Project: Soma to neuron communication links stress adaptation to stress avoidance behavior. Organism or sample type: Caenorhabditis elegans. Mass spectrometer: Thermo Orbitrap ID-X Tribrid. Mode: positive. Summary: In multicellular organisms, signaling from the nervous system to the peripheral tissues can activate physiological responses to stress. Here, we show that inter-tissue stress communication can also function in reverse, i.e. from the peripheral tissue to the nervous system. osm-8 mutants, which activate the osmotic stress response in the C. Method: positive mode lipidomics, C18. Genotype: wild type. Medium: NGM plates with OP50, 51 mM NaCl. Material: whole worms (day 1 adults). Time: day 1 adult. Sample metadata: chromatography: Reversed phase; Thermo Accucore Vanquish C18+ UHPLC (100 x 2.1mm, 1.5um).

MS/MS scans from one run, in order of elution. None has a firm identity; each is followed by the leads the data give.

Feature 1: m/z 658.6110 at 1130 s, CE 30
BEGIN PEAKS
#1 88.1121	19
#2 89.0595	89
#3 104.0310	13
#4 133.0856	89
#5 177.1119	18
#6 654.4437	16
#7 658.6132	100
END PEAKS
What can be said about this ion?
A weak lead: Cer 41:1;O2, C41H81NO3, [M+Na]+. The spectrum may be mixed.
Annotated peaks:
  658.6132 = precursor
  88.1121 = C5H14N+

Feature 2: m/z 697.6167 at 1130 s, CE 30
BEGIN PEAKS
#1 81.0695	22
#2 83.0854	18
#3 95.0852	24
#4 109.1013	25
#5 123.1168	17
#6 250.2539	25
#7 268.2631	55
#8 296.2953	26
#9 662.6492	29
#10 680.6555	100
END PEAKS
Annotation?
Best ion formula, uncertain: C42H82NO6+. What was isolated is the M+1 isotope of that ion.

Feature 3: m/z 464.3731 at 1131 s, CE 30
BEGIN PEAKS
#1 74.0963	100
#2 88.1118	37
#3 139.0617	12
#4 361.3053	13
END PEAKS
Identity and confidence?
Best ion formula, uncertain: C28H50NO4+. The spectrum may be mixed.
Annotated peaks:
  139.0617 = C7H9NO2+•
  88.1118 = C5H14N+
  74.0963 = C4H12N+

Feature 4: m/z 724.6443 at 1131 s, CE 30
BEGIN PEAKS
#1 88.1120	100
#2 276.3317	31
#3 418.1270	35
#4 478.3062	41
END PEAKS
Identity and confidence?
Best ion formula, uncertain: C44H86NO6+. Some main peaks are unassigned, so the spectrum may be mixed.

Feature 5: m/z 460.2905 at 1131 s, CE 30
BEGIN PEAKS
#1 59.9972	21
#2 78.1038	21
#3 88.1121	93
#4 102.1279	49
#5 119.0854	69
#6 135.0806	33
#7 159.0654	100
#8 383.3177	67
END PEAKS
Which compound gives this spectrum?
Low-mass fragments fit 119.0854 C9H11+, 102.1279 C6H16N+, 88.1121 C5H14N+. The spectrum may be mixed.

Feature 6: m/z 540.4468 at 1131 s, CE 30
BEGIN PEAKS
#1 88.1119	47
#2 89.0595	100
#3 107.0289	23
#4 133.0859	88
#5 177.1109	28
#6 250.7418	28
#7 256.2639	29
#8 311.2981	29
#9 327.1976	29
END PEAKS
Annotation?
Best ion formula, uncertain: C28H62NO8+. Likely class: Organooxygen compounds.
Annotated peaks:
  256.2639 = C16H34NO+

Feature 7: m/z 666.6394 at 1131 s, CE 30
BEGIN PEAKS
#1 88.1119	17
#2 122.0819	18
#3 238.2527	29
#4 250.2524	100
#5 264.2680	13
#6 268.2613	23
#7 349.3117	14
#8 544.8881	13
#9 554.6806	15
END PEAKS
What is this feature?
Ion C42H84NO4+, likely [M+H]+ of C42H83NO4; structure open.
Annotated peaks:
  264.2680 = C18H34N+
  250.2524 = C17H32N+
  238.2527 = C16H32N+
  88.1119 = C5H14N+

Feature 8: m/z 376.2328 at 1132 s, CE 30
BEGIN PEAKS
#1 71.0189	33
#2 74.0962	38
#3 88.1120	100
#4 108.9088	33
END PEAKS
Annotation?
Best ion formula, uncertain: C18H34NO7+. Another ion of the same compound would help confirm this.
Annotated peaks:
  88.1120 = C5H14N+
  74.0962 = C4H12N+

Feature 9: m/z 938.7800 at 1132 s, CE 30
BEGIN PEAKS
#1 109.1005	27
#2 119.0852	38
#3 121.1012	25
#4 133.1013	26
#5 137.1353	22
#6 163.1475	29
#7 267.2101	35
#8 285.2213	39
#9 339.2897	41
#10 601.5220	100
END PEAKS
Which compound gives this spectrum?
Low-mass fragments fit 163.1475 C12H19+, 133.1013 C10H13+, 121.1012 C9H13+, 119.0852 C9H11+, 109.1005 C8H13+.

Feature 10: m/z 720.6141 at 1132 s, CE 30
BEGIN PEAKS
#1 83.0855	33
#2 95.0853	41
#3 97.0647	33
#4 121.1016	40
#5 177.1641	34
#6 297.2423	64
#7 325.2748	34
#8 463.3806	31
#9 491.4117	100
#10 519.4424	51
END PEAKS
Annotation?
Best ion formula, uncertain: C44H82NO6+. Likely class: Glycerolipids.
Annotated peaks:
  325.2748 = C23H35N+•
  297.2423 = C18H33O3+
  177.1641 = C13H21+
  121.1016 = C9H13+
  97.0647 = C6H9O+
  95.0853 = C7H11+
  83.0855 = C6H11+

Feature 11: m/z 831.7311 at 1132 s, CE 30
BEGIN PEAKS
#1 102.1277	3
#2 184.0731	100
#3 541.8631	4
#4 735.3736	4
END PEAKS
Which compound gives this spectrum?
Probably SM 43:0;O2, C48H99N2O6P, as [M+H]+.
Annotated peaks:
  184.0731 = C5H15NO4P+

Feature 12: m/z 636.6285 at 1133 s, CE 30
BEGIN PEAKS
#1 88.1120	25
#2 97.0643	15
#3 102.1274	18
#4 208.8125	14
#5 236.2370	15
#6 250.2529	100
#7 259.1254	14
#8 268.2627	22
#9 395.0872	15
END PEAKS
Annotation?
Probably Cer 41:1;O2, C41H81NO3, as [M+H]+.
Annotated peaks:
  268.2627 = C17H34NO+
  250.2529 = C17H32N+
  236.2370 = C16H30N+
  102.1274 = C6H16N+
  97.0643 = C6H9O+
  88.1120 = C5H14N+

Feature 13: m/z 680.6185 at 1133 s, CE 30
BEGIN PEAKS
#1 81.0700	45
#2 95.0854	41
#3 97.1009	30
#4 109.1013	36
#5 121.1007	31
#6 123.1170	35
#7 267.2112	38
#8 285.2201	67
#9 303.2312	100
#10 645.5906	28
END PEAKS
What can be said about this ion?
Low-mass fragments fit 121.1007 C9H13+, 109.1013 C8H13+, 97.1009 C7H13+, 95.0854 C7H11+, 81.0700 C6H9+.

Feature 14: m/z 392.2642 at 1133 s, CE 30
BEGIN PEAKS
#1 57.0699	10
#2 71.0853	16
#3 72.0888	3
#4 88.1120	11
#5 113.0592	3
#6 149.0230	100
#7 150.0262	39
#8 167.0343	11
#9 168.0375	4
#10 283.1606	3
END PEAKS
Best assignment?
Best ion formula, uncertain: C19H38NO7+. Another ion of the same compound would help confirm this. The spectrum may be mixed.
Annotated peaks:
  167.0343 = C8H7O4+
  149.0230 = C8H5O3+
  88.1120 = C5H14N+
  71.0853 = C5H11+
  57.0699 = C4H9+

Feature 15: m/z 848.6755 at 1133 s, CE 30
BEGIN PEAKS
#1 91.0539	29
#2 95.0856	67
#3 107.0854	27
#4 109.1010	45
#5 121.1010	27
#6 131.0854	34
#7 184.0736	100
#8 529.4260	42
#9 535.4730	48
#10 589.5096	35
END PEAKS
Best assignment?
Low-mass fragments fit 131.0854 C10H11+, 121.1010 C9H13+, 109.1010 C8H13+, 107.0854 C8H11+, 95.0856 C7H11+, 91.0539 C7H7+. Often a marker: 91.0539 (benzyl or tropylium); isomers are possible. The spectrum may be mixed.

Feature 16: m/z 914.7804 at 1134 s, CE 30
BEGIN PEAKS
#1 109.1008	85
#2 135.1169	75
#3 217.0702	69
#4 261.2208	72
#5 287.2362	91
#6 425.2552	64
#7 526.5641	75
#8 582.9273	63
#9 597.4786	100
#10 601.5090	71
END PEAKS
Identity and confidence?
Best ion formula, uncertain: C57H104NO7+.
Annotated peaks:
  425.2552 = C26H35NO4+•
  287.2362 = C20H31O+
  261.2208 = C18H29O+
  217.0702 = C9H13O6+
  135.1169 = C10H15+
  109.1008 = C8H13+

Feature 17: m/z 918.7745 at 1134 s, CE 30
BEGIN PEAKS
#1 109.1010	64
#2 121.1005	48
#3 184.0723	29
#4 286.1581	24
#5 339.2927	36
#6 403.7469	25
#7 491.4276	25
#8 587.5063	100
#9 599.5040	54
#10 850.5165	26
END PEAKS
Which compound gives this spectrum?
Low-mass fragments fit 121.1005 C9H13+, 109.1010 C8H13+.

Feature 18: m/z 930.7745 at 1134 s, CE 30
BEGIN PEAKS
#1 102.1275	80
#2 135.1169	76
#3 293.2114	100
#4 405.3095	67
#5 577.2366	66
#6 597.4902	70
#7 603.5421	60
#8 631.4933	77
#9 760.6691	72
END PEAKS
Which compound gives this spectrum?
Best ion formula, uncertain: C57H104NO8+. The call may need more than this one scan.
Annotated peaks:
  631.4933 = C39H67O6+
  293.2114 = C18H29O3+
  135.1169 = C10H15+

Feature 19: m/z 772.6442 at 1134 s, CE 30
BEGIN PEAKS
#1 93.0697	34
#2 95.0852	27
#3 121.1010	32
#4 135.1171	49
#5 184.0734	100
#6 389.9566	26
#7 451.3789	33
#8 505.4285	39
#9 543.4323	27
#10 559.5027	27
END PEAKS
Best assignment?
Low-mass fragments fit 121.1010 C9H13+, 95.0852 C7H11+, 93.0697 C7H9+.

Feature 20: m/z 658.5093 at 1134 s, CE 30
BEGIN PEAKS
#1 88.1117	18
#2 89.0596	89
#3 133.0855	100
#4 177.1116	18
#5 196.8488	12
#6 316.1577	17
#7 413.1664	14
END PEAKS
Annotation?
Ion C33H72NO11+, likely [M+NH4]+ of C33H68O11; structure open. Likely class: Organooxygen compounds.
Annotated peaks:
  177.1116 = C8H17O4+
  133.0855 = C6H13O3+
  89.0596 = C4H9O2+
Ranked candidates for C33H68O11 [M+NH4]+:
  C13-Alcohol-10-ethoxylate, CCCCCCCCCCCCCOCCOCCOCCOCCOCCOCCOCCOCCOCCOCCO (22%)
  CCCCCCCCCCCC(C)OCCOCCOCCOCCOCCOCCOCCOCCOCCOCCO (20%)
  CC(C)CCCCCCCCCCOCCOCCOCCOCCOCCOCCOCCOCCOCCOCCO (5%)
  not listed (53%)

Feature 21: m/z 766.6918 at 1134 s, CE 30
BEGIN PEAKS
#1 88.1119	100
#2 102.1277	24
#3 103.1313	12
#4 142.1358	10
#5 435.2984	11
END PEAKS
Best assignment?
Best ion formula, uncertain: C47H92NO6+.

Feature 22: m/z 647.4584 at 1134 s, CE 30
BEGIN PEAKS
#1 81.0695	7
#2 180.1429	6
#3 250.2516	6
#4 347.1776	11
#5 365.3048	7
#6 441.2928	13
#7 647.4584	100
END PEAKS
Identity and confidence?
Best ion formula, uncertain: C42H64O3P+.

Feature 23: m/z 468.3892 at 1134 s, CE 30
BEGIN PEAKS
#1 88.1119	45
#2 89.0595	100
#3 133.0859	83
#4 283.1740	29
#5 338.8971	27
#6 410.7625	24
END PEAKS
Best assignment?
Best ion formula, uncertain: C24H54NO7+. Likely class: Organooxygen compounds.
Annotated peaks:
  283.1740 = C12H27O7+

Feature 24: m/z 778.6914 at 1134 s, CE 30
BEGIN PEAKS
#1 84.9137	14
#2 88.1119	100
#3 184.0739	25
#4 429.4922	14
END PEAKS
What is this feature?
Best ion formula, uncertain: C48H92NO6+.
Annotated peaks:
  88.1119 = C5H14N+

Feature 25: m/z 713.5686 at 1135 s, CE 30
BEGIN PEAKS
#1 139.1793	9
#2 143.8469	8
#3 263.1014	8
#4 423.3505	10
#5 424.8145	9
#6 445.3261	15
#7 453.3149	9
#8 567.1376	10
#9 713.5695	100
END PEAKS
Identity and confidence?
The ion is C43H78NaO6+. A better scan would help confirm this.

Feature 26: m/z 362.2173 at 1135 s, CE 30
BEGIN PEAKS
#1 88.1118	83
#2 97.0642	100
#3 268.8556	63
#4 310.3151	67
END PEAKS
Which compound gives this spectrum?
Best ion formula, uncertain: C17H32NO7+. A better scan would help confirm this.
Annotated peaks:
  97.0642 = C6H9O+
  88.1118 = C5H14N+

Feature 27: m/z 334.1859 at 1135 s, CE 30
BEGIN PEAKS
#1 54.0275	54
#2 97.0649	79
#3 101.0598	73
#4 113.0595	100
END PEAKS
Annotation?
Best ion formula, uncertain: C15H28NO7+.
Annotated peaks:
  113.0595 = C6H9O2+
  101.0598 = C5H9O2+
  97.0649 = C6H9O+

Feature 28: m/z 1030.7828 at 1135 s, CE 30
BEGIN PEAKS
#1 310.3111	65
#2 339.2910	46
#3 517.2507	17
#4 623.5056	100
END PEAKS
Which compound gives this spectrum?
The ion is C61H109NO9P+.

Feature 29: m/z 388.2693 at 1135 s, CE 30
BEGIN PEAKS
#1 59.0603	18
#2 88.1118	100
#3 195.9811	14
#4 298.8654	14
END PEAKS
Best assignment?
Best ion formula, uncertain: C20H38NO6+. A better scan would help confirm this. The spectrum may be mixed.
Annotated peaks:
  88.1118 = C5H14N+

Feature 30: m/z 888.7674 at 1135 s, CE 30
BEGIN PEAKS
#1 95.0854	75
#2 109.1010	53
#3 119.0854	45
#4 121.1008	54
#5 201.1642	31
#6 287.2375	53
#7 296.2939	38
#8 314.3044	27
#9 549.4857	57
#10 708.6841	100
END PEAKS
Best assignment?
Low-mass fragments fit 121.1008 C9H13+, 119.0854 C9H11+, 109.1010 C8H13+, 95.0854 C7H11+.

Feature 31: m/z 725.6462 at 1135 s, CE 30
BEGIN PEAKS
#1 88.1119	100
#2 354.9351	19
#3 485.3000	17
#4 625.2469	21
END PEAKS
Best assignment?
Best ion formula, uncertain: C44H86NO6+. Likely class: Glycerolipids. What was isolated is the M+1 isotope of that ion.

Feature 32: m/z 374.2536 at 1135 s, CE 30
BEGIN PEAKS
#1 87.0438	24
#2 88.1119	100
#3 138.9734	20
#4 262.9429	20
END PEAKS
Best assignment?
Best ion formula, uncertain: C19H36NO6+.
Annotated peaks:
  88.1119 = C5H14N+
  87.0438 = C4H7O2+

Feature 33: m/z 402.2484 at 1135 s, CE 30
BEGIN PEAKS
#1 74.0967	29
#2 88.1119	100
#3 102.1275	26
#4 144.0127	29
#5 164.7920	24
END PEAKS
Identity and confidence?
Best ion formula, uncertain: C20H36NO7+. The spectrum may be mixed.
Annotated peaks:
  144.0127 = CH6NO7+
  102.1275 = C6H16N+
  88.1119 = C5H14N+
  74.0967 = C4H12N+

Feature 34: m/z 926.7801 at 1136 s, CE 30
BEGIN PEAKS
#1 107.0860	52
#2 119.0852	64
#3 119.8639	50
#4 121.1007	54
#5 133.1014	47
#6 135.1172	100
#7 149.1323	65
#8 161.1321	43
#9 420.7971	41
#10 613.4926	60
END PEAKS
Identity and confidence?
Best ion formula, uncertain: C58H104NO7+.
Annotated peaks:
  161.1321 = C12H17+
  149.1323 = C11H17+
  135.1172 = C10H15+
  133.1014 = C10H13+
  121.1007 = C9H13+
  119.0852 = C9H11+
  107.0860 = C8H11+
Ranked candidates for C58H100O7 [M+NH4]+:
  CCCCCCCCCCC=CCCCCCCCCCCCC(=O)OCC1OC(OC2CCC3(C)C(=CCC4C3CCC3(C)C(C(C)C=CC(C)C(C)C)CCC43)C2)C(O)C(O)C1O (16%)
  not listed (84%)
